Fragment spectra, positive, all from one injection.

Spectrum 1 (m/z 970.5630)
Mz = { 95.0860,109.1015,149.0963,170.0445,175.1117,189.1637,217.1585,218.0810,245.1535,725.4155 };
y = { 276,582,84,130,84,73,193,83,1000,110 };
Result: Small ions: 149.0963 C10H13O+, 109.1015 C8H13+, 95.0860 C7H11+. Retention time: 5.8 min.

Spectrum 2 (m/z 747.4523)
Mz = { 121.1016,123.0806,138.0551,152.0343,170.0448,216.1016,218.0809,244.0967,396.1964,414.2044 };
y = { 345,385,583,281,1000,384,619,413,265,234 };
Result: Small ions: 138.0551 C7H8NO2+, 123.0806 C8H11O+, 121.1016 C9H13+. Retention time: 5.9 min.

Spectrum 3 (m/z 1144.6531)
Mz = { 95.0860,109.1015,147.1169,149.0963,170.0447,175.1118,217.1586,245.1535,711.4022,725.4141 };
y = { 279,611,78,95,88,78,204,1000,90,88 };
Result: Small ions: 149.0963 C10H13O+, 147.1169 C11H15+, 109.1015 C8H13+, 95.0860 C7H11+. Retention time: 5.9 min.

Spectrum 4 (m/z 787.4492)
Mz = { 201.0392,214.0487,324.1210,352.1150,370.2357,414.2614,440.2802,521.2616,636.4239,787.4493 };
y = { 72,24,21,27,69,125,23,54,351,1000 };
ann = ["C8H9O6+","C10H9NNaO3+","C17H19NNaO4+","C18H19NNaO5+","C21H33NNaO3+","C23H37NNaO4+","C27H38NO4+","C28H38N2NaO6+","","C44H64N2NaO9+ precursor"]
Result: Ion formula probably C44H64N2NaO9+. Retention time: 6.0 min.

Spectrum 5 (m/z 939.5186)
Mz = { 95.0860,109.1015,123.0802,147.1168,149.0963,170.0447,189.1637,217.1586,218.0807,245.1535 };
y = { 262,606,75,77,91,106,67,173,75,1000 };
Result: Small ions: 149.0963 C10H13O+, 147.1168 C11H15+, 109.1015 C8H13+, 95.0860 C7H11+. Retention time: 6.0 min.

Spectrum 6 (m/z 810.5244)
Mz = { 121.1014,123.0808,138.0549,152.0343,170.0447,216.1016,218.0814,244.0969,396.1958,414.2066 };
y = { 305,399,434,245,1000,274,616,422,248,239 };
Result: Small ions: 123.0808 C8H11O+, 121.1014 C9H13+. Retention time: 6.0 min.

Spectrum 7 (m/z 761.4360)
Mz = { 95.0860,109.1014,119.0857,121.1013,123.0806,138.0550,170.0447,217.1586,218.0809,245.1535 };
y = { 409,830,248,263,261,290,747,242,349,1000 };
ann = ["C7H11+","C8H13+","C9H11+","C9H13+","C8H11O+","C7H8NO2+","C7H8NO4+","C15H21O+","C12H12NO3+","C16H21O2+"]
Result: Composition C44H61N2O9+; not identified further. Retention time: 6.0 min.
Structure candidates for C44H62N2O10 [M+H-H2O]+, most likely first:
  Factumycin, CC=CC=CC1OC(O)(C(CC)C(=O)NCC=CC=C(C)C(OC)C(C)C(O)C(O)C=CC=CC=CC=C(C)C(=O)c2c(O)ccn(C)c2=O)CC(O)C1(C)C (30%)
  something else (70%)

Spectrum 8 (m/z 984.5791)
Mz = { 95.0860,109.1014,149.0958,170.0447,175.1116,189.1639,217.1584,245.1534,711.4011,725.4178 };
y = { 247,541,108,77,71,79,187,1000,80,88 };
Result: Small ions: 109.1014 C8H13+, 95.0860 C7H11+. Retention time: 6.0 min.

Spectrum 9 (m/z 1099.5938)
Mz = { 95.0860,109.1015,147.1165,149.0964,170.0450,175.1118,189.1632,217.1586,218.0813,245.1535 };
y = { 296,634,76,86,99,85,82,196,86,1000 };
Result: Small ions: 149.0964 C10H13O+, 147.1165 C11H15+, 109.1015 C8H13+, 95.0860 C7H11+. Retention time: 6.0 min.

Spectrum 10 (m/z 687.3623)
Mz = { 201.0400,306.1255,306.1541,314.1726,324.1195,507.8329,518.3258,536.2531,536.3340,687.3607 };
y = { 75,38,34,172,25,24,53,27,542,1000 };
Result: Tentative formulas, best first: C38H52N2NaO8+ (82% of fragment height). Retention time: 6.0 min.

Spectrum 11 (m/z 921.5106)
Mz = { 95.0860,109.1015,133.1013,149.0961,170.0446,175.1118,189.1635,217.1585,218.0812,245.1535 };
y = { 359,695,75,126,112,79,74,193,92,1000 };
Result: Small ions: 133.1013 C10H13+, 109.1015 C8H13+, 95.0860 C7H11+. Retention time: 6.1 min.

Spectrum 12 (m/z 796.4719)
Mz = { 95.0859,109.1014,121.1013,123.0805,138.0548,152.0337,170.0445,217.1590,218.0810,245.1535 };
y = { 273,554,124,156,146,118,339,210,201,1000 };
ann = ["C7H11+","C8H13+","C9H13+","C8H11O+","C7H8NO2+","C7H6NO3+","C7H8NO4+","C15H21O+","C12H12NO3+","C16H21O2+"]
Result: [M+NH4]+ of C44H62N2O10; a weak lead is Factumycin, CC=CC=CC1OC(O)(C(CC)C(=O)NCC=CC=C(C)C(OC)C(C)C(O)C(O)C=CC=CC=CC=C(C)C(=O)c2c(O)ccn(C)c2=O)CC(O)C1(C)C or something close to it. Likely class: Organooxygen compounds. Retention time: 6.1 min.
Structure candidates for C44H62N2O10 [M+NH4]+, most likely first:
  Factumycin, CC=CC=CC1OC(O)(C(CC)C(=O)NCC=CC=C(C)C(OC)C(C)C(O)C(O)C=CC=CC=CC=C(C)C(=O)c2c(O)ccn(C)c2=O)CC(O)C1(C)C (61%)
  something else (39%)

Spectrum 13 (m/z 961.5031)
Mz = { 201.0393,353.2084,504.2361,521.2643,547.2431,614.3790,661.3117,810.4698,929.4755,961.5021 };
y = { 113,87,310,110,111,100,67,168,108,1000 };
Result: Losses from the precursor: CH4O to 929.4755. Retention time: 6.1 min.

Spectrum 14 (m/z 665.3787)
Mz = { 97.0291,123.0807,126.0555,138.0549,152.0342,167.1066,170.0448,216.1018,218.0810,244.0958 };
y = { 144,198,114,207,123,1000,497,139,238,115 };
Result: Small ions: 126.0555 C6H8NO2+, 123.0807 C8H11O+, 97.0291 C5H5O2+. Retention time: 6.1 min.

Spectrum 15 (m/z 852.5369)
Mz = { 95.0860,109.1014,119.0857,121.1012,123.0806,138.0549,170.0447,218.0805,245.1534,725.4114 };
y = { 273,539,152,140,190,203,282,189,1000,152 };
ann = ["C7H11+","C8H13+","C9H11+","C9H13+","C8H11O+","C7H8NO2+","C7H8NO4+","C12H12NO3+","C16H21O2+","C41H59NO10+•"]
Result: Ion formula probably C48H74N3O10+. Another ion of the same compound would help confirm this. Retention time: 6.1 min.

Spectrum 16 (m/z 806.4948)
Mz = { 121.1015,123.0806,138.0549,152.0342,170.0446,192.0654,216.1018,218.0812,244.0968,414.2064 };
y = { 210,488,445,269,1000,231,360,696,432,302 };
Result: Small ions: 123.0806 C8H11O+, 121.1015 C9H13+. Retention time: 6.1 min.

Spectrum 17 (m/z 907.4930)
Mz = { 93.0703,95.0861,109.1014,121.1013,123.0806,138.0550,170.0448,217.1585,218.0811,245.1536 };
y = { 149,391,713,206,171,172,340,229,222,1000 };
ann = ["C7H9+","C7H11+","C8H13+","C9H13+","C8H11O+","C7H8NO2+","C7H8NO4+","C15H21O+","C12H12NO3+","C16H21O2+"]
Result: Ion formula probably C50H71N2O13+. Retention time: 6.1 min.

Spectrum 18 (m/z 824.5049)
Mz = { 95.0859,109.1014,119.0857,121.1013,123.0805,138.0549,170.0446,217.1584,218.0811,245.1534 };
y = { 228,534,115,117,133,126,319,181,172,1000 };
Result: Small ions: 123.0805 C8H11O+, 121.1013 C9H13+, 119.0857 C9H11+, 109.1014 C8H13+, 95.0859 C7H11+. Retention time: 6.1 min.

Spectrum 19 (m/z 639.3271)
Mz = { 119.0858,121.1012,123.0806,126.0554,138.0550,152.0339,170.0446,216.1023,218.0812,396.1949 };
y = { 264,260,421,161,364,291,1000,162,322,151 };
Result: Small ions: 138.0550 C7H8NO2+, 126.0554 C6H8NO2+, 123.0806 C8H11O+, 121.1012 C9H13+, 119.0858 C9H11+. Tentative formulas, best first: C35H47N2O9+ (100% of fragment height). Retention time: 6.2 min.

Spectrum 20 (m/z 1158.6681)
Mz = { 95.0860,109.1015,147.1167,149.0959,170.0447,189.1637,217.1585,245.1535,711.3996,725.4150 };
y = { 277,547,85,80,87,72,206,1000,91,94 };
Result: Small ions: 147.1167 C11H15+, 109.1015 C8H13+, 95.0860 C7H11+. Retention time: 6.2 min.

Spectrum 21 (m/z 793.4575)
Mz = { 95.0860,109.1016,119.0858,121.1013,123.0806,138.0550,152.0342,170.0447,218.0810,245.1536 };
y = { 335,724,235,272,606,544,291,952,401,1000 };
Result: Small ions: 138.0550 C7H8NO2+, 123.0806 C8H11O+, 121.1013 C9H13+, 119.0858 C9H11+, 109.1016 C8H13+, 95.0860 C7H11+. Retention time: 6.2 min.

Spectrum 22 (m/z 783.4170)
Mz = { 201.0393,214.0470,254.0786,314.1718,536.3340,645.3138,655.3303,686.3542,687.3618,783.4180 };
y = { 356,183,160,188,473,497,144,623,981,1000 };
ann = ["C8H9O6+","C10H9NNaO3+","C13H13NNaO3+","C17H25NNaO3+","C31H47NNaO5+","C35H46N2NaO8+ loss of C9H14O","C40H47O8+ loss of C4H13N2NaO","","","C44H60N2NaO9+ precursor"]
Result: Ion formula probably C44H60N2NaO9+. Another ion of the same compound would help confirm this. Retention time: 6.2 min.

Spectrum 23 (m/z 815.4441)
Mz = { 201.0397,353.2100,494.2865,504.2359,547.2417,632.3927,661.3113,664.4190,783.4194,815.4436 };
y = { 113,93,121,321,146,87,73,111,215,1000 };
ann = ["C8H9O6+","","C28H41NNaO5+","C28H35NNaO6+","","","","","C44H60N2NaO9+ loss of CH4O","C45H64N2NaO10+ precursor"]
Result: [M+Na]+ of C45H64N2O10; a weak lead is Factumycin, CC=CC=CC1OC(OC)(C(CC)C(=O)NCC=CC=C(C)C(OC)C(C)C(O)C(O)C=CC=CC=CC=C(C)C(=O)c2c(O)ccn(C)c2=O)CC(O)C1(C)C or something close to it. Likely class: Organooxygen compounds. Retention time: 6.2 min.
Structure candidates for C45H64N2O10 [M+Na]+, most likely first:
  Factumycin, CC=CC=CC1OC(OC)(C(CC)C(=O)NCC=CC=C(C)C(OC)C(C)C(O)C(O)C=CC=CC=CC=C(C)C(=O)c2c(O)ccn(C)c2=O)CC(O)C1(C)C (41%)
  something else (59%)

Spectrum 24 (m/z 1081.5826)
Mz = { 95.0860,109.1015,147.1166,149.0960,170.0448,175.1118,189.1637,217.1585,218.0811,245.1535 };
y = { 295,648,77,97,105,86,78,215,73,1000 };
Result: Small ions: 147.1166 C11H15+, 109.1015 C8H13+, 95.0860 C7H11+. Retention time: 6.2 min.

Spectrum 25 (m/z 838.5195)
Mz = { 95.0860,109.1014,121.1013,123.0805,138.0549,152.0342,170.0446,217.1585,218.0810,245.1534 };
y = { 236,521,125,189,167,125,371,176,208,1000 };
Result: Small ions: 123.0805 C8H11O+, 121.1013 C9H13+, 109.1014 C8H13+, 95.0860 C7H11+. Retention time: 6.2 min.

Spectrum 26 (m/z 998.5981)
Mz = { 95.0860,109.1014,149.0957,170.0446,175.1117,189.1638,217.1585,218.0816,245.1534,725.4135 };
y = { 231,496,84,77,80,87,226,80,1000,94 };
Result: Small ions: 109.1014 C8H13+, 95.0860 C7H11+. Retention time: 6.2 min.

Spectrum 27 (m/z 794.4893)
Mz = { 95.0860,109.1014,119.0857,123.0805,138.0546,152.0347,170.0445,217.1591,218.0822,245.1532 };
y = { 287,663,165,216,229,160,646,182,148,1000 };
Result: Small ions: 123.0805 C8H11O+, 119.0857 C9H11+, 109.1014 C8H13+, 95.0860 C7H11+. Retention time: 6.2 min.

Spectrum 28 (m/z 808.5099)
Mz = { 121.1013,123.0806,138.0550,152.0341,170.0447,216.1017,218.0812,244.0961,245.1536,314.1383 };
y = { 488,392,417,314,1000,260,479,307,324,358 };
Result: Small ions: 138.0550 C7H8NO2+, 123.0806 C8H11O+, 121.1013 C9H13+. Retention time: 6.2 min.

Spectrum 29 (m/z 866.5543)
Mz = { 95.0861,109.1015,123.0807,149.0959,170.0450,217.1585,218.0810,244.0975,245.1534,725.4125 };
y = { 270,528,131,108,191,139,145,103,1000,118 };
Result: Small ions: 123.0807 C8H11O+, 109.1015 C8H13+, 95.0861 C7H11+. Retention time: 6.3 min.

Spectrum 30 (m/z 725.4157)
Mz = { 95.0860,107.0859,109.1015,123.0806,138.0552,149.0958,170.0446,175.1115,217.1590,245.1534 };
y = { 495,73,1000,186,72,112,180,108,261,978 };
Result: Small ions: 138.0552 C7H8NO2+, 123.0806 C8H11O+, 109.1015 C8H13+, 107.0859 C8H11+, 95.0860 C7H11+. Tentative formulas, best first: C44H57N2O7+ (100% of fragment height). Retention time: 6.3 min.

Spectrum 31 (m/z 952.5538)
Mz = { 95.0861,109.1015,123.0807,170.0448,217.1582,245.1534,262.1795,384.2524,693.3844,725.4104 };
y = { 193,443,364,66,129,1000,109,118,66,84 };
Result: Small ions: 123.0807 C8H11O+, 109.1015 C8H13+, 95.0861 C7H11+. Retention time: 6.3 min.

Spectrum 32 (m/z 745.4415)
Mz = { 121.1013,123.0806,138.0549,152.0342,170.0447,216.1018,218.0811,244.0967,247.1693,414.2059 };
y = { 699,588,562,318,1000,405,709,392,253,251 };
ann = ["C9H13+","C8H11O+","C7H8NO2+","C7H6NO3+","C7H8NO4+","C13H14NO2+","C12H12NO3+","C14H14NO3+","C16H23O2+","C27H28NO3+"]
Result: Ion formula probably C44H61N2O8+. Retention time: 6.4 min.

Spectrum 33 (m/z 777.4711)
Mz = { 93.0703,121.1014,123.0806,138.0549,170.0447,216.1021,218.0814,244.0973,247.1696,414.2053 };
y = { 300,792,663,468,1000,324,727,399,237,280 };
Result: Small ions: 123.0806 C8H11O+, 121.1014 C9H13+, 93.0703 C7H9+. Retention time: 6.6 min.

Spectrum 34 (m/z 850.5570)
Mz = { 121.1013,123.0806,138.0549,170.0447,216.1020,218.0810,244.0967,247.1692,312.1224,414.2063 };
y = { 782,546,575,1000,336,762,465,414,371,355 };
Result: Small ions: 123.0806 C8H11O+, 121.1013 C9H13+. Retention time: 6.6 min.

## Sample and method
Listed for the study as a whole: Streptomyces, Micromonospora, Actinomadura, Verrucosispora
Mass spectrometer: Q Exactive
This injection: method: Q Exactive, C18, positive mode; strain: PTE-080; material: bacterial culture crude extract; extract: ethyl acetate; medium: medium A1; time: 7 days
Data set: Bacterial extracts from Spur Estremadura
